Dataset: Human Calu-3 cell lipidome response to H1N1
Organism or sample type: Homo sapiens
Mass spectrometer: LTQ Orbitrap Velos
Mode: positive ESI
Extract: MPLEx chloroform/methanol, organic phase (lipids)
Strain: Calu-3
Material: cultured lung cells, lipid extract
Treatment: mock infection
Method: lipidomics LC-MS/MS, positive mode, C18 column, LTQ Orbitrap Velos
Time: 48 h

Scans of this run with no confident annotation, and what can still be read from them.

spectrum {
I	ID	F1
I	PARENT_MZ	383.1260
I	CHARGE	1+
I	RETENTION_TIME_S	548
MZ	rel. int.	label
95.0858	3
100.1120	5
108.0894	3
109.1013	12	C8H13+
135.1175	4
137.1331	3
176.1700	3
197.0592	5	C13H9O2+ loss of C10H11NaO2
213.0546	6	C13H9O3+ loss of C10H11NaO
215.1404	3
234.7999	3
247.0728	100	C15H12NaO2+ loss of C8H8O2
247.2433	3
270.2429	5
283.7999	3
327.0777	8
347.8700	3
365.3200	3
}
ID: Best ion formula, uncertain: C23H20NaO4+. A better scan would help confirm this.

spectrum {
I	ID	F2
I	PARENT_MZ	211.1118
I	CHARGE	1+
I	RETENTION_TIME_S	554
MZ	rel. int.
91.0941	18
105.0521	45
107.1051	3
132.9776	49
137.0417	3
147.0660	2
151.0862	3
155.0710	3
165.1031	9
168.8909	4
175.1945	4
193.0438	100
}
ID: Composition C15H15O+; not identified further. A better scan would help confirm this. Much of the strong signal is not assigned to this ion.

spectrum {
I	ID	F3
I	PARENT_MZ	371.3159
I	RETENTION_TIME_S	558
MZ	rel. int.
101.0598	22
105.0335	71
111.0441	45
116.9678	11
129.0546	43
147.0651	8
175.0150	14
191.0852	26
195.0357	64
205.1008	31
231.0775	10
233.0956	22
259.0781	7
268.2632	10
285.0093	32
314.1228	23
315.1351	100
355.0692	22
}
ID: C22H43O4+; most likely C22H42O4 as [M+H]+. No structure assigned. Much of the strong signal is not assigned to this ion.

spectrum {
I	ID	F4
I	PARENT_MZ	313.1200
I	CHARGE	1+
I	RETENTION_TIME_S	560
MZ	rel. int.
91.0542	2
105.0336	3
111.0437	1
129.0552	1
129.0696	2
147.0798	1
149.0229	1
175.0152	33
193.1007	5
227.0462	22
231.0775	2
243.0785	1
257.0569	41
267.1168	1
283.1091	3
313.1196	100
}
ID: Precursor loses C4H8 to 257.0569. Formula candidates: C15H22O5P+ (85% of fragment height); C16H22ClO4+ (93% of fragment height). Top candidate: [M+H]+ of C15H21O5P. Under C15H22O5P+: peaks explained: 283.1091 C14H20O4P+, 257.0569 C11H14O5P+, 231.0775 C10H16O4P+, 227.0462 C10H12O4P+, 175.0152 C6H8O4P+, 129.0696 C10H9+, 105.0336 C7H5O+, 91.0542 C7H7+.

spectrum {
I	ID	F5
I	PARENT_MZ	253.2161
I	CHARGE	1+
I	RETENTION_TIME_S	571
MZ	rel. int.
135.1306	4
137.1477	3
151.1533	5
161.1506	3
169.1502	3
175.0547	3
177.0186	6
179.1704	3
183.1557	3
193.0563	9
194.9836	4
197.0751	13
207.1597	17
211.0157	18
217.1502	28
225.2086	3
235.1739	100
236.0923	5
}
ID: Composition C16H29O2+; not identified further. A better scan would help confirm this. Much of the strong signal is not assigned to this ion.

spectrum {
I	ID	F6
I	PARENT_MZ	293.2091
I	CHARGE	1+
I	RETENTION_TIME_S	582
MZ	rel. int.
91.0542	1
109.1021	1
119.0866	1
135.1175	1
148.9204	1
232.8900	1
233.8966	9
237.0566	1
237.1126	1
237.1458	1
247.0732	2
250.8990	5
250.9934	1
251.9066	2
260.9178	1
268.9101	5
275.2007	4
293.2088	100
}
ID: Best ion formula, uncertain: C16H30NaO3+. Another ion of the same compound would help confirm this.

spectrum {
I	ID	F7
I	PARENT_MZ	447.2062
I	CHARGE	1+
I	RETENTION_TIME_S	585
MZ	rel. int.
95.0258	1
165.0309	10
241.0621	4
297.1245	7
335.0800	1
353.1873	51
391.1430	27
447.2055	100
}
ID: Precursor loses C4H8 to 391.1430. Formula candidates: C21H37O6P2+ (100% of fragment height).

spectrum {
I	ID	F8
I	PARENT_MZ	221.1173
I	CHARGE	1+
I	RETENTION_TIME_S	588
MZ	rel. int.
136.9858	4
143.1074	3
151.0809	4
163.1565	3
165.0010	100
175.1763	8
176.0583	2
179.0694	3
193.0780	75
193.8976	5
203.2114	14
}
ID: Composition C13H17O3+; not identified further. A better scan would help confirm this. Much of the strong signal is not assigned to this ion.

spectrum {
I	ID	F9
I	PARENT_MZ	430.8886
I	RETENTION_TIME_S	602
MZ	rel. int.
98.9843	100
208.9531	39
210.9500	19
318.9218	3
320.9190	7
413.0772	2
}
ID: Likely inorganic or metal-containing ion.

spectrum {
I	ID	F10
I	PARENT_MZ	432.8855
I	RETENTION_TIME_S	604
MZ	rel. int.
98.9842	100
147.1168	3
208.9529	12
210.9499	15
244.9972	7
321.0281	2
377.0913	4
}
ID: Likely inorganic or metal-containing ion.

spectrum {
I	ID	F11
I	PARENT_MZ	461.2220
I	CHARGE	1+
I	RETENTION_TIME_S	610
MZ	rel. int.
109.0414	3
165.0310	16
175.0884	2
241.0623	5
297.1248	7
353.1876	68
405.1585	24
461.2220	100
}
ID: Precursor loses C4H8 to 405.1585. Formula candidates: C22H39O6P2+ (100% of fragment height).

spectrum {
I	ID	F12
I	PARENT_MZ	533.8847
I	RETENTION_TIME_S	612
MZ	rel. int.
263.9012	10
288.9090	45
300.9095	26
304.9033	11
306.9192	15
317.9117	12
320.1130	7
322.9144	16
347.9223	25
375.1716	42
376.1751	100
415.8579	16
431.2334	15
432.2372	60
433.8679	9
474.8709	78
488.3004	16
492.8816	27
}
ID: Likely inorganic or metal-containing ion.

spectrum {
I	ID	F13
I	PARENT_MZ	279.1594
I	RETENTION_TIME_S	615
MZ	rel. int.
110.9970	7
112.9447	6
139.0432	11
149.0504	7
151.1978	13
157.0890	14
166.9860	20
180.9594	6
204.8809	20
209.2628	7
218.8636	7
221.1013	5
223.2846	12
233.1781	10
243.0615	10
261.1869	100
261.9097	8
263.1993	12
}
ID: Composition C16H23O4+; not identified further. A better scan would help confirm this. Much of the strong signal is not assigned to this ion.

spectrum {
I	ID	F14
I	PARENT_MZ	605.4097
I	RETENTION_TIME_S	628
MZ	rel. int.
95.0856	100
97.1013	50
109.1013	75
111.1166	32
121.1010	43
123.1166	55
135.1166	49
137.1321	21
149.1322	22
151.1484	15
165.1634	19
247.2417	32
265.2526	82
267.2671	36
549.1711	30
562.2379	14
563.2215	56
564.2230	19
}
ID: Fragments with one fitting formula: 165.1634 C12H21+, 151.1484 C11H19+, 149.1322 C11H17+, 137.1321 C10H17+, 135.1166 C10H15+, 123.1166 C9H15+, 121.1010 C9H13+, 111.1166 C8H15+, 109.1013 C8H13+, 97.1013 C7H13+, 95.0856 C7H11+. Formula candidates: C41H53N2O2+ (79% of fragment height).

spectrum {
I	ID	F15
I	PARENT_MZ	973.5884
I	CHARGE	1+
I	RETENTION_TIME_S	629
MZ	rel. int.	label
263.0462	5	C13H12O4P+
319.1090	29	C17H20O4P+
375.1714	100	C21H28O4P+
431.2337	12
}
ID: Best ion formula, uncertain: C58H87O8P2+.
Possible structures for C29H43O4P [2M+H]+ (probability): CC(C)(C)c1cc2c(c(C(C)(C)C)c1)OP(=O)(O)Oc1c(cc(C(C)(C)C)cc1C(C)(C)C)C2 0.30; not listed 0.70

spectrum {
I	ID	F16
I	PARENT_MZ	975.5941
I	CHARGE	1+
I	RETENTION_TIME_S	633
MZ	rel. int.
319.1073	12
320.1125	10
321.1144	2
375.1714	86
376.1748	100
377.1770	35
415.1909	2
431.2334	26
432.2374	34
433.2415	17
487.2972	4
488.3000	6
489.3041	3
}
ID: Best ion formula, uncertain: C58H87O8P2+. The selected precursor is its M+2 isotope peak.

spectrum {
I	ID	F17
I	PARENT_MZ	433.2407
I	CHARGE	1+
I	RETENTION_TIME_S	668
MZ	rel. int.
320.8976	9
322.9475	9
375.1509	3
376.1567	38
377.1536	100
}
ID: Best ion formula, uncertain: C28H34ClN2+. Much of the strong signal is not assigned to this ion.

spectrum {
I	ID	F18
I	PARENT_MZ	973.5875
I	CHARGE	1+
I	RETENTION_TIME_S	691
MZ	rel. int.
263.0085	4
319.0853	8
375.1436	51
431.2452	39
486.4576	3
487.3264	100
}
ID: Best ion formula, uncertain: C58H87O8P2+. A better scan would help confirm this.

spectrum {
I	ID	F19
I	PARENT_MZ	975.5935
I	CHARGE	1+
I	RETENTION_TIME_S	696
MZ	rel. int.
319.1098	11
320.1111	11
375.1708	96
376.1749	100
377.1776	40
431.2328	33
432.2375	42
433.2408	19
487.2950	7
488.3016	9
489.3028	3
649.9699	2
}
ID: Best ion formula, uncertain: C58H87O8P2+. The selected precursor is its M+2 isotope peak.

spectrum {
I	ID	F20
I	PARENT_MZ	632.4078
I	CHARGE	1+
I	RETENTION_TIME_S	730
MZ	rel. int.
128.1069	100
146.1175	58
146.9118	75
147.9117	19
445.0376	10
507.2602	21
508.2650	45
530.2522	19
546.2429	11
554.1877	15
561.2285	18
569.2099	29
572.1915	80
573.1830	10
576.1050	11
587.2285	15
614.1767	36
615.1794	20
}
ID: Fragments with one fitting formula: 146.1175 C7H16NO2+, 128.1069 C7H14NO+.

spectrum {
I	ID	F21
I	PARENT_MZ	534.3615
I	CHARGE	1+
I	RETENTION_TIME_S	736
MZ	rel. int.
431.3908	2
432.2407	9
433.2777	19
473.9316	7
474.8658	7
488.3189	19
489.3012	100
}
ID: Precursor loses C2H6O to 488.3189. Formula candidates: C31H52NO4S+ (54% of fragment height).

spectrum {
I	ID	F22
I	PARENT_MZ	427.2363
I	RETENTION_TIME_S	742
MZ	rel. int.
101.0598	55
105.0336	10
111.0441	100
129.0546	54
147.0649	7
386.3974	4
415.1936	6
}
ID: Fragments with one fitting formula: 129.0546 C6H9O3+, 111.0441 C6H7O2+, 101.0598 C5H9O2+. Formula candidates: C19H41O6P2+ (87% of fragment height).

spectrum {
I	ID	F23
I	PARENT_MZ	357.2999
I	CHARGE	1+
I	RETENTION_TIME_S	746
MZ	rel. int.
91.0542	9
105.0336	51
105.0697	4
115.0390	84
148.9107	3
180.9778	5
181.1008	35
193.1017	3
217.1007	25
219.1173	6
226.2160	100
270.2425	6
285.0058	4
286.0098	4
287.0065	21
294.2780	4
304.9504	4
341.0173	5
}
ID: Best ion formula, uncertain: C21H41O4+.

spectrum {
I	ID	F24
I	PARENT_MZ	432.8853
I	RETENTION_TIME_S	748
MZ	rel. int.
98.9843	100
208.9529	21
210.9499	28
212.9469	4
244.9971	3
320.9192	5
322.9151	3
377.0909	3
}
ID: Likely inorganic or metal-containing ion.

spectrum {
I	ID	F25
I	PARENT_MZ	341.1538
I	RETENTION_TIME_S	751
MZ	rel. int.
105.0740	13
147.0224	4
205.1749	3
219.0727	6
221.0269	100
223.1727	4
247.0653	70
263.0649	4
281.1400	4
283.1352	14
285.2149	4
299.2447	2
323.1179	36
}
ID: Best ion formula, uncertain: C24H21O2+. A better scan would help confirm this. Much of the strong signal is not assigned to this ion.
